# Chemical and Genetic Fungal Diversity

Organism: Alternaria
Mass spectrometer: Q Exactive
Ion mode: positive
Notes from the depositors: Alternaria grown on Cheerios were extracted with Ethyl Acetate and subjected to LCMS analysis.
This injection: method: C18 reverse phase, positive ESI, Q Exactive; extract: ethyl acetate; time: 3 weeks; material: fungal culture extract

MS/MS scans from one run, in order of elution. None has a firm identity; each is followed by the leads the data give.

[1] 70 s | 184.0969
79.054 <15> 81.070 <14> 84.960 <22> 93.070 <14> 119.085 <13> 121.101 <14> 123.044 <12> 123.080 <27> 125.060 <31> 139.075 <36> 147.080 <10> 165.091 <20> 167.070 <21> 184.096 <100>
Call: C9H14NO3+; most likely C9H13NO3 as [M+H]+. No structure assigned.
Structure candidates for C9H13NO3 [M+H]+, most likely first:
  0.19 3-Aipta, CC(=O)C1=C(O)C(C(C)C)NC1=O
  0.81 not listed
Assigned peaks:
  184.096 = precursor
  167.070 = C9H11O3+ (loss of NH3)
  139.075 = C8H11O2+ (loss of CH3NO)
  125.060 = C7H9O2+ (loss of C2H5NO)
  123.080 = C8H11O+ (loss of CH3NO2)
  123.044 = C7H7O2+ (loss of C2H7NO)
  93.070 = C7H9+ (loss of C2H5NO3)
  81.070 = C6H9+ (loss of C3H5NO3)
  79.054 = C6H7+ (loss of C3H7NO3)

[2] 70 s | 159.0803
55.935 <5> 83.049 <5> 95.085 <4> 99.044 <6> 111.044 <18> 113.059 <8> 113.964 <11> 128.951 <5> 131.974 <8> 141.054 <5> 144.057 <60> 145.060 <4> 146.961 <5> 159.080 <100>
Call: C11H11O+; most likely C11H10O as [M+H]+. No structure assigned.
Structure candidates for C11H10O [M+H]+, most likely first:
  0.08 2-methoxynaphthalene, COc1ccc2ccccc2c1
  0.07 1-methoxynaphthalene, COc1cccc2ccccc12
  0.85 not listed
Assigned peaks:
  159.080 = precursor
  144.057 = C10H8O+•
  83.049 = C5H7O+ (loss of C6H4)

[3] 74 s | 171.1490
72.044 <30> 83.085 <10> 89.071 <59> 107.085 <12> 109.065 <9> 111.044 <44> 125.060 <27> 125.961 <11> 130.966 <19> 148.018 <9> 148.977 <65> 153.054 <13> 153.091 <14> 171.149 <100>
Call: Ion formula probably C9H19N2O+.

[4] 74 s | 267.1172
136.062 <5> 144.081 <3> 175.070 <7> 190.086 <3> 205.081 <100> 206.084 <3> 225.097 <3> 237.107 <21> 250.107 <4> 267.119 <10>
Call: C8H16N6NaO3+; most likely C8H16N6O3 as [M+Na]+. No structure assigned.
Structure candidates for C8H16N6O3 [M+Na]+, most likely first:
  0.47 COCN(COC)c1nc(N)nc(NCO)n1
  0.10 COCNc1nc(NCO)nc(NCOC)n1
  0.05 COCNc1nc(N)nc(N(CO)COC)n1
  0.38 not listed
Assigned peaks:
  267.119 = precursor
  237.107 = C7H14N6NaO2+ (loss of CH2O)
  205.081 = C6H10N6NaO+ (loss of C2H6O2)
  136.062 = C5H6N5+ (loss of C3H10NNaO3)

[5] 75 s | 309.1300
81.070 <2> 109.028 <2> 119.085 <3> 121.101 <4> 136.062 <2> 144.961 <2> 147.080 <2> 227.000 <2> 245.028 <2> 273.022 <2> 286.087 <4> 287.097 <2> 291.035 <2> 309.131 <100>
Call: C14H22NaO6+; most likely C14H22O6 as [M+Na]+. No structure assigned.

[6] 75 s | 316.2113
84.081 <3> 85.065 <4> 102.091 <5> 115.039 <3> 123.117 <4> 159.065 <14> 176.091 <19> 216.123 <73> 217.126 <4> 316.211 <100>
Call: Tentatively COC(=O)CCC(=O)OCCN1C(C)(C)CC(O)CC1(C)C (C16H29NO5, [M+H]+).
Structure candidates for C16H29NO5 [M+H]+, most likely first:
  0.66 COC(=O)CCC(=O)OCCN1C(C)(C)CC(O)CC1(C)C
  0.06 C=C(CC(=O)OC)OOCCN1C(C)(C)CC(O)CC1(C)C
  0.03 COC(=O)CCC(=O)OCCN1C(C)(C)CCC(O)C1(C)C
  0.25 not listed
Assigned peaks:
  316.211 = precursor
  216.123 = C10H18NO4+ (loss of C6H12O)
  176.091 = C7H14NO4+ (loss of C9H16O)
  159.065 = C7H11O4+ (loss of C9H19NO)
  123.117 = C9H15+ (loss of C7H15NO5)
  115.039 = C5H7O3+
  102.091 = C5H12NO+
  85.065 = C5H9O+

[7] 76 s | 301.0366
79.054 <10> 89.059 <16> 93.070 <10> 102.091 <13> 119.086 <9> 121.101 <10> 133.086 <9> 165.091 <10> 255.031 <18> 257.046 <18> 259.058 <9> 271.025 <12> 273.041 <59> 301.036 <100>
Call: Mass differences fit CO to 273.041, CH2O to 271.025, CO2 to 257.046, CH2O2 to 255.031. Low-mass fragments fit 165.091 C10H13O2+, 119.086 C9H11+, 93.070 C7H9+, 89.059 C4H9O2+, 79.054 C6H7+. No confident formula. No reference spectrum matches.

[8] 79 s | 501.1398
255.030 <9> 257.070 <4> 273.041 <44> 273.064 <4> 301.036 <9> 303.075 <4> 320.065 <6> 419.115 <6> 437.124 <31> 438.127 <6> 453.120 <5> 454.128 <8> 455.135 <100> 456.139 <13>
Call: Mass differences fit CH2O2 to 455.135, CH2O2 + H2O to 437.124. No confident formula. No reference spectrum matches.
